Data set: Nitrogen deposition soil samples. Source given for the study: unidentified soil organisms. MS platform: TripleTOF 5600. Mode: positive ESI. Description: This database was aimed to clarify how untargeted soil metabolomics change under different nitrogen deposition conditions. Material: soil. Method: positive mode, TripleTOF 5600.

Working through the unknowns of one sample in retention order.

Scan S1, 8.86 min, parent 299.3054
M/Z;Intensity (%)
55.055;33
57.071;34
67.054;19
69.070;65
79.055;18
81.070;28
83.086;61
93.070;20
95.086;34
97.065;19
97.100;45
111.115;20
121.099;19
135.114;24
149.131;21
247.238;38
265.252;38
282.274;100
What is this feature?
Fragment formulas: 83.086 C6H11+, 69.070 C5H9+. Ion formula probably C18H39N2O+.

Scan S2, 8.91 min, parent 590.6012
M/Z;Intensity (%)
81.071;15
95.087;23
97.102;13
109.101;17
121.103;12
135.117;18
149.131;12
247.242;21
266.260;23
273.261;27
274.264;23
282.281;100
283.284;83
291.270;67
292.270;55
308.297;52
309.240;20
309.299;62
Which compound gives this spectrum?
Small ions: 135.117 C10H15+, 109.101 C8H13+, 95.087 C7H11+. No formula scored well. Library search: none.

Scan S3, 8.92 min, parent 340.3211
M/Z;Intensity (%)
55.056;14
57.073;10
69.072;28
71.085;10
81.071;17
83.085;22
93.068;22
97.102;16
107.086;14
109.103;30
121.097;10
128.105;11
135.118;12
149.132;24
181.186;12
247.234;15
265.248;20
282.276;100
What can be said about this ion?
Small ions: 109.103 C8H13+, 83.085 C6H11+, 81.071 C6H9+. No formula scored well. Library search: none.

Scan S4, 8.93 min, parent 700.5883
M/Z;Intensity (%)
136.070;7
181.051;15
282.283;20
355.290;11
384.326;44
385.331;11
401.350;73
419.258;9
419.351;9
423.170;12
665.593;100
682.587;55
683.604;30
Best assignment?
Ion formula probably C44H78NO5+. Another ion of the same compound would help confirm this.

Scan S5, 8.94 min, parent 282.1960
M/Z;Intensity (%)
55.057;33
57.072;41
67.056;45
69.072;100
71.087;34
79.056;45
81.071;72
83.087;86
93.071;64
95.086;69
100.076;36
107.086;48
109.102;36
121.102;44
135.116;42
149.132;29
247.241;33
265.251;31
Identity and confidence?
Small ions: 95.086 C7H11+, 83.087 C6H11+, 81.071 C6H9+. No formula scored well. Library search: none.

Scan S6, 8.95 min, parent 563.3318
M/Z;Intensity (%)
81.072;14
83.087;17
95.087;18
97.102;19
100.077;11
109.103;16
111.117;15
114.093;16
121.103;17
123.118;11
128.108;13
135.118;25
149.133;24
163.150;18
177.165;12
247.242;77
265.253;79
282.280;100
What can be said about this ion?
Small ions: 149.133 C11H17+, 135.118 C10H15+, 97.102 C7H13+. No formula scored well. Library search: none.

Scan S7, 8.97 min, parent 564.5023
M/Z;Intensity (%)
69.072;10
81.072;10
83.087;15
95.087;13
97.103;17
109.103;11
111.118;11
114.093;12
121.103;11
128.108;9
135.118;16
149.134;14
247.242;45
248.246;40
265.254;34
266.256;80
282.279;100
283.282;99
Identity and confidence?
Small ions: 149.134 C11H17+, 135.118 C10H15+, 97.103 C7H13+. No formula scored well. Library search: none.

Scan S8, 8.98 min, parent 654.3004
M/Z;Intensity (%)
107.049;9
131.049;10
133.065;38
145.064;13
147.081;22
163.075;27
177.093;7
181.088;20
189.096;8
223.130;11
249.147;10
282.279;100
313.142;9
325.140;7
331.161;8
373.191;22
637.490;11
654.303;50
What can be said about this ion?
No formula scored well. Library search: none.

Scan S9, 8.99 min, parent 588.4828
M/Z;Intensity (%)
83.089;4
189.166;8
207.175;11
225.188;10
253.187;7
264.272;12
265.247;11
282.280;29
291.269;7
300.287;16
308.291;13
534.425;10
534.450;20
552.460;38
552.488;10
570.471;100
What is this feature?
Losses from the precursor: H2O to 570.471, 2 H2O to 552.460, 3 H2O to 534.450. C33H66NO7+; most likely C33H65NO7 as [M+H]+. No structure assigned. This scan alone may not settle the call.

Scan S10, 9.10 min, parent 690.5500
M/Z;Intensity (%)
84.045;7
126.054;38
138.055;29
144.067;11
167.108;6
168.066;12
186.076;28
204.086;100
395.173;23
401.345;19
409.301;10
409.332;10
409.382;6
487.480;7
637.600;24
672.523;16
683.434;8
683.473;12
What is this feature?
Small ions: 167.108 C10H15O2+, 84.045 C4H6NO+. No formula scored well. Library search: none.

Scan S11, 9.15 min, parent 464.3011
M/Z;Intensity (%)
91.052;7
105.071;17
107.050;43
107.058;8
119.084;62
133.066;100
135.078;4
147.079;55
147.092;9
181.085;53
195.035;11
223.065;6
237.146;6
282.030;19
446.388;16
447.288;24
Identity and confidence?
Small ions: 147.092 C9H11N2+, 105.071 C8H9+. No formula scored well. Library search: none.

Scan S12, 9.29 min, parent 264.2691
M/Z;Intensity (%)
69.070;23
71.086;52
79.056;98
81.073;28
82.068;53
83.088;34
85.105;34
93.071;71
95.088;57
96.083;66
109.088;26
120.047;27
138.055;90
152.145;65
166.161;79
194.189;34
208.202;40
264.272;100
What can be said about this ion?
Small ions: 166.161 C11H20N+, 71.086 C5H11+, 69.070 C5H9+. No formula scored well. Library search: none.

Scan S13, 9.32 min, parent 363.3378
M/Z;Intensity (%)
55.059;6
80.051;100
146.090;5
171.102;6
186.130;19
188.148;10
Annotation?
Formula candidates: C23H43N2O+ (58% of fragment height). The first would be C23H42N2O as [M+H]+. If C23H43N2O+: peaks explained: 186.130 C13H16N+, 80.051 C5H6N+. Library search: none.

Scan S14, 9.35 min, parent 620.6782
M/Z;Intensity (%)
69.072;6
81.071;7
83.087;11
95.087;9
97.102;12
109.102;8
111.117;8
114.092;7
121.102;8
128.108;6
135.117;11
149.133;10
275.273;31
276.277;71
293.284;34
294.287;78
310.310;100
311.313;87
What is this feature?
Small ions: 149.133 C11H17+, 135.117 C10H15+, 97.102 C7H13+. No formula scored well. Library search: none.

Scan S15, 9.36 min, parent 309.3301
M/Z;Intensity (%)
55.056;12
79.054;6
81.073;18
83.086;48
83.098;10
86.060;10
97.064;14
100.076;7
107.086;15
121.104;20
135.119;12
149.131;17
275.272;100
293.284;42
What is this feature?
Small ions: 107.086 C8H11+, 86.060 C4H8NO+, 83.086 C6H11+. No formula scored well. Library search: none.
